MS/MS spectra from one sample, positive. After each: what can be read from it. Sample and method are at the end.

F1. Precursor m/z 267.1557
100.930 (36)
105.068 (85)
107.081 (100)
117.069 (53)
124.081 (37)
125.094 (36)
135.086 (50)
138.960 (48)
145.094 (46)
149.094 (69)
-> Unassigned. Retention time: 1456 s.

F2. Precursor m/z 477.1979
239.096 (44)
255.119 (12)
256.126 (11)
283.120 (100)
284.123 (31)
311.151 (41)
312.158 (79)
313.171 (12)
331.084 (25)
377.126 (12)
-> Unassigned. Retention time: 1457 s.

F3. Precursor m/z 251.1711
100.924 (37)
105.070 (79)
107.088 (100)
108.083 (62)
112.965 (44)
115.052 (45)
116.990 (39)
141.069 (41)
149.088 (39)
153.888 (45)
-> Unknown. Retention time: 1458 s.

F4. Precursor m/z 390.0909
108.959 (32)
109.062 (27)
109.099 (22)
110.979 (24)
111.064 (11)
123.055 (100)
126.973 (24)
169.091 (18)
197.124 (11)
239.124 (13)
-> No confident match or formula. Retention time: 1461 s.

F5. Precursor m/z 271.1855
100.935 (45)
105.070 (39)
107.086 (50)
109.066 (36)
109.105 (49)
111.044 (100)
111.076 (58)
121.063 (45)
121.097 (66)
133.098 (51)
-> Small ions: 107.086 C8H11+. Retention time: 1467 s.

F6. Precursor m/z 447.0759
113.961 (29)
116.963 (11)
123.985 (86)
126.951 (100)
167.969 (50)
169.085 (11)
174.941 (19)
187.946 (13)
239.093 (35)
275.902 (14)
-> No confident match or formula. Retention time: 1472 s.

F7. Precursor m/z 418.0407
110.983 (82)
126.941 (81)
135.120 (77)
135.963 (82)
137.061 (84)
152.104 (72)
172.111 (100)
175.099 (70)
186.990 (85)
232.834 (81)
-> No confident match or formula. Retention time: 1480 s.

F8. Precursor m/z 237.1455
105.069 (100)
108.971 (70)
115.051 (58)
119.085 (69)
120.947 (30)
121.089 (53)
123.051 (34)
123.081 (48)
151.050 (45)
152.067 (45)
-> No confident match or formula. Retention time: 1484 s.

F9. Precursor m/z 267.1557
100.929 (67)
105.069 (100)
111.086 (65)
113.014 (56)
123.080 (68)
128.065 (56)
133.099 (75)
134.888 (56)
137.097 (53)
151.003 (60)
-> Unknown. Retention time: 1488 s.

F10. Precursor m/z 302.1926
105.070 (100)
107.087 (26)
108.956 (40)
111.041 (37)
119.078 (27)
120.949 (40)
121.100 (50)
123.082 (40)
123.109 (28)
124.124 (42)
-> Small ions: 105.070 C8H9+. Retention time: 1489 s.

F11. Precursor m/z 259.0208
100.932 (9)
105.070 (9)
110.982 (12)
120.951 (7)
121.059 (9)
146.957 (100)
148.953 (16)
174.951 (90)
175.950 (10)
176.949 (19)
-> Likely inorganic or metal-containing ion. Retention time: 1493 s.

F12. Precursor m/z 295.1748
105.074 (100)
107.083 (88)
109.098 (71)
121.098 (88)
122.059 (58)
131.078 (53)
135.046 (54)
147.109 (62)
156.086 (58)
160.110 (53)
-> Unassigned. Retention time: 1511 s.

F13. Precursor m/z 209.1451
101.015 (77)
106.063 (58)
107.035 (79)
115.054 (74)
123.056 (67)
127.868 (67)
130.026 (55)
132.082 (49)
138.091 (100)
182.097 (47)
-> Not annotated. Retention time: 1517 s.

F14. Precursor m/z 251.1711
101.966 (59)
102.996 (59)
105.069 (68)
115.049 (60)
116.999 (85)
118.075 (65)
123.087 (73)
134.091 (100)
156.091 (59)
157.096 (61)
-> No confident match or formula. Retention time: 1532 s.

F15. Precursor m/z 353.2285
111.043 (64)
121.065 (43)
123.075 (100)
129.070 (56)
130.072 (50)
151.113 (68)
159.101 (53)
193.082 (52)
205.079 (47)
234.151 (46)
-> Small ions: 159.101 C8H15O3+. Retention time: 1533 s.

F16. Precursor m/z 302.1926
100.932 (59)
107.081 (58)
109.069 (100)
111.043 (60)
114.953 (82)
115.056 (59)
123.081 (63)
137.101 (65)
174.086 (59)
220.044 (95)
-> Small ions: 107.081 C3H11N2O2+. Retention time: 1539 s.

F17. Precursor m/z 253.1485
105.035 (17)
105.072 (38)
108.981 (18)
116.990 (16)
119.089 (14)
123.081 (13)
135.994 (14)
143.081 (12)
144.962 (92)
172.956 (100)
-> No annotation. Retention time: 1543 s.

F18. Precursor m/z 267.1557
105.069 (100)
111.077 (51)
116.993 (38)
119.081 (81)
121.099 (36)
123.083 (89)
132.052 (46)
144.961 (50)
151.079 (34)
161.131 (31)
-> Small ions: 119.081 C4H11N2O2+. Retention time: 1544 s.

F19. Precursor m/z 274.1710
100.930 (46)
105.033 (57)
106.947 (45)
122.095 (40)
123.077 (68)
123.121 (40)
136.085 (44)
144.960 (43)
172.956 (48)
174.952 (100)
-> Unknown. Retention time: 1550 s.

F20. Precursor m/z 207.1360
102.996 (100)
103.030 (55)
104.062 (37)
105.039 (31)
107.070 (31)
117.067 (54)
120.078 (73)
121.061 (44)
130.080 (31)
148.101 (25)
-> Unknown. Retention time: 1553 s.

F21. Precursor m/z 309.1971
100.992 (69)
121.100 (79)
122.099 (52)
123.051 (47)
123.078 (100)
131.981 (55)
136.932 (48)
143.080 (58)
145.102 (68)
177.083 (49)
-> Small ions: 145.102 C11H13+. Retention time: 1555 s.

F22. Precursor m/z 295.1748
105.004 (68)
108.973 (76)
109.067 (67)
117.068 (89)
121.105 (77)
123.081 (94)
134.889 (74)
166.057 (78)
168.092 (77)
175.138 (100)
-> Not annotated. Retention time: 1556 s.

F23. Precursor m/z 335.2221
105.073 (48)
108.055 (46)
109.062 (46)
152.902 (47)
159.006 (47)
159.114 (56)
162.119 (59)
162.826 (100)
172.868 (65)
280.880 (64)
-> Tentative composition C20H31O4+. Some main peaks are unassigned, so the spectrum may be mixed. Retention time: 1557 s.

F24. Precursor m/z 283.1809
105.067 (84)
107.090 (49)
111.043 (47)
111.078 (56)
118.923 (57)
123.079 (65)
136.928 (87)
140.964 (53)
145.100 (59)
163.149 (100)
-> Small ions: 163.149 C12H19+. Retention time: 1561 s.

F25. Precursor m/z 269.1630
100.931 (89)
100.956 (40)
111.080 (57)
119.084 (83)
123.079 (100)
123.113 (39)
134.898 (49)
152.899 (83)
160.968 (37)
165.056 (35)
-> Not annotated. Retention time: 1566 s.

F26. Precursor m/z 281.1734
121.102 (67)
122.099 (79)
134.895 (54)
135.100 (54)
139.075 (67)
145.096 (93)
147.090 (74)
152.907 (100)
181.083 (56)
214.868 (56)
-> Small ions: 121.102 C9H13+. Retention time: 1572 s.

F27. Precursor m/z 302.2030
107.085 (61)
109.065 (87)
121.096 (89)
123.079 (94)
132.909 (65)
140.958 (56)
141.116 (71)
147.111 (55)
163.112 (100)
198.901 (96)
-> No annotation. Retention time: 1575 s.

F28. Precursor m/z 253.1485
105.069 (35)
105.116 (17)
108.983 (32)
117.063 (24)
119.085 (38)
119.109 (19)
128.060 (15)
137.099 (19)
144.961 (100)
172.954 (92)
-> Unknown. Retention time: 1582 s.

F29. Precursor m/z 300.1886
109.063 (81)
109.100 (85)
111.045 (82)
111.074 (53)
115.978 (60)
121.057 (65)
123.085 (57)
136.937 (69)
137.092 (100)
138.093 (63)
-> No annotation. Retention time: 1583 s.

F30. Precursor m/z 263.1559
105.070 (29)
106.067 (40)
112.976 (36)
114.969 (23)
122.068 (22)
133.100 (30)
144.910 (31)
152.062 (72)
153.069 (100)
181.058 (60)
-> Small ions: 105.070 C8H9+. Retention time: 1601 s.

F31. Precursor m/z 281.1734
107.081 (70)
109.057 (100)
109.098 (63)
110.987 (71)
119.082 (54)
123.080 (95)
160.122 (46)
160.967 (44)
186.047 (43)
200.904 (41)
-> Small ions: 119.082 C4H11N2O2+, 107.081 C3H11N2O2+. Retention time: 1607 s.

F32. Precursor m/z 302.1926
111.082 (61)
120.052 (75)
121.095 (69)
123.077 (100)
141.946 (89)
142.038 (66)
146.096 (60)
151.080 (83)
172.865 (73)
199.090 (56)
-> Small ions: 146.096 C10H12N+. Retention time: 1610 s.

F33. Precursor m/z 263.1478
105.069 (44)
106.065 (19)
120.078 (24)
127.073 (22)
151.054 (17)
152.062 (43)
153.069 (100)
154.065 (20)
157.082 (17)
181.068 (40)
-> Not annotated. Retention time: 1620 s.

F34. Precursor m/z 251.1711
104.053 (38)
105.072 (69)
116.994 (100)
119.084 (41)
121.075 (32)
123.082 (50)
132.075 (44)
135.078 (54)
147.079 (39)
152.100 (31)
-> Unassigned. Retention time: 1625 s.

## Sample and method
Listed for the study as a whole: rat, mouse
Instrument: 6530 QTOF/MS
Preparation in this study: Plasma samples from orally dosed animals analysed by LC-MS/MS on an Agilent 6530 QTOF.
Material: plasma
Time: 4 h
Dataset: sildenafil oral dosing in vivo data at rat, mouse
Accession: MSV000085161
